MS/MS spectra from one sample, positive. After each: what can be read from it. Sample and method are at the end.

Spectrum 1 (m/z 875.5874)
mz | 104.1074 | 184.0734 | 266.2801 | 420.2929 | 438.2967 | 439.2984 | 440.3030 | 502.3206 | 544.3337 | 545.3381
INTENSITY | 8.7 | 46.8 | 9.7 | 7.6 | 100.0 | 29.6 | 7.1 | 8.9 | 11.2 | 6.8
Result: Likely the lipid LPE O-16:1 (C21H44NO6P, [2M+H]+). Another ion of the same compound would help confirm this. Confidence 0.75. tR 418 s.
Peak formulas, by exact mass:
m/z 104.1074 C5H14NO+
m/z 438.2967 C21H45NO6P+

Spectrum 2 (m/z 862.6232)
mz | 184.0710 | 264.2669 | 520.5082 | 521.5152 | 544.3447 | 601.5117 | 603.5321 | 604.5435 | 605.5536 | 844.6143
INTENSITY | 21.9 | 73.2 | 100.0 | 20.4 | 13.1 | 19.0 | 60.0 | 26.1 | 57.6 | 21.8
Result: Likely the lipid Hex2Cer 34:1;O2 (C46H87NO13, [M+H]+). This scan alone may not settle the call. Confidence 0.74. tR 421 s.
Peak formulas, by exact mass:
m/z 264.2669 C18H34N+
m/z 520.5082 C34H66NO2+
m/z 544.3447 C28H50NO9+
m/z 603.5321 C39H71O4+
m/z 844.6143 C46H86NO12+ (H2O lost)

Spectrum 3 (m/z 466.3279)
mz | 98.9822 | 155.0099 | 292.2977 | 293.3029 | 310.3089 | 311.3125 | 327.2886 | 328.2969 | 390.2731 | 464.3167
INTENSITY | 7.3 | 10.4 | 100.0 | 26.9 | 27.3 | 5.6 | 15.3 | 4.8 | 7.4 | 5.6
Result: Likely the lipid LPE O-18:1 (C23H48NO6P, [M+H]+). Confidence 0.87. tR 424 s.
Peak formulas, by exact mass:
m/z 155.0099 C3H8O5P+
m/z 292.2977 C20H38N+
m/z 310.3089 C20H40NO+
m/z 327.2886 C20H39O3+

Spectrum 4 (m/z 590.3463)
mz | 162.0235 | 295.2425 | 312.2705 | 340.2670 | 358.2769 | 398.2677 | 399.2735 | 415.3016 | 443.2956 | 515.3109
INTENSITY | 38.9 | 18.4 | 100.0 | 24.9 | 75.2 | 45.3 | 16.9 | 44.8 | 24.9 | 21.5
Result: Ion C28H52N3O8S+, likely [M+H]+ of C28H51N3O8S; structure open. This scan alone may not settle the call. Confidence 0.84. tR 424 s.
Peak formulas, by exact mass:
m/z 162.0235 C8H6N2S+•
m/z 312.2705 C19H38NS+
m/z 340.2670 C20H38NOS+
m/z 358.2769 C20H40NO2S+
m/z 415.3016 C27H43OS+
m/z 443.2956 C26H41N3OS+•

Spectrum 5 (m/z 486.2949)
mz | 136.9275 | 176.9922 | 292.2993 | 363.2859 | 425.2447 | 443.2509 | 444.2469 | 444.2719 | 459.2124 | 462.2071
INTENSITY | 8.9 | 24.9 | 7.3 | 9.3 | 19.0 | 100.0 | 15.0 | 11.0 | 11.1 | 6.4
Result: Ion C23H46NNaO6P+, likely [M+Na]+ of C23H46NO6P; structure open. Class: Glycerophospholipids. Confidence 0.73. tR 427 s.
Peak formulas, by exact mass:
m/z 176.9922 C3H7NaO5P+
m/z 292.2993 C20H38N+
m/z 363.2859 C21H40NaO3+
m/z 443.2509 C21H41NaO6P+ (C2H5N lost)
m/z 444.2469 C20H40NNaO6P+ (C3H6 lost)

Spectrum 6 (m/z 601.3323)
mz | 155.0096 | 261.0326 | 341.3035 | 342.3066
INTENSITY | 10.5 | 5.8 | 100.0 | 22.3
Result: Tentatively the lipid LPI 18:0 (C27H53O12P, [M+H]+). Another ion of the same compound would help confirm this. Confidence 0.59. tR 428 s.
Peak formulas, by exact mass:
m/z 155.0096 C3H8O5P+
m/z 341.3035 C21H41O3+

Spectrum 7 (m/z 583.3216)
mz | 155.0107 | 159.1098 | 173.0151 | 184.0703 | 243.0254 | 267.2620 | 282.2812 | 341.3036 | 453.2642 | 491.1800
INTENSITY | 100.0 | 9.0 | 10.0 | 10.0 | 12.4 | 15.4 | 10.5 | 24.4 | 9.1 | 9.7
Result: Ion formula probably C27H52O11P+. This scan alone may not settle the call. Confidence 0.72. tR 428 s.
Peak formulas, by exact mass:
m/z 155.0107 C3H8O5P+
m/z 243.0254 C6H12O8P+
m/z 341.3036 C21H41O3+

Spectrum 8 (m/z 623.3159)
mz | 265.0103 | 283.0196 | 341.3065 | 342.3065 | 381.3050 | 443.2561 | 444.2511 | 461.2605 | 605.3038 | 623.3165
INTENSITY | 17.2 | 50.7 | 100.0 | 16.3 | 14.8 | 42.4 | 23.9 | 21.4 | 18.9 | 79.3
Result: The ion is C27H53NaO12P+. This scan alone may not settle the call. tR 430 s.

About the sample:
Sample origin: Homo sapiens
Mass spectrometer: maXis
Sample metadata: extract: ethyl acetate and methanol; clinical group: cystic fibrosis; material: sputum; method: Bruker maXis Impact II, C18 reversed-phase LC-MS/MS
Data set: Longitudinal CF Sputum Samples
Repository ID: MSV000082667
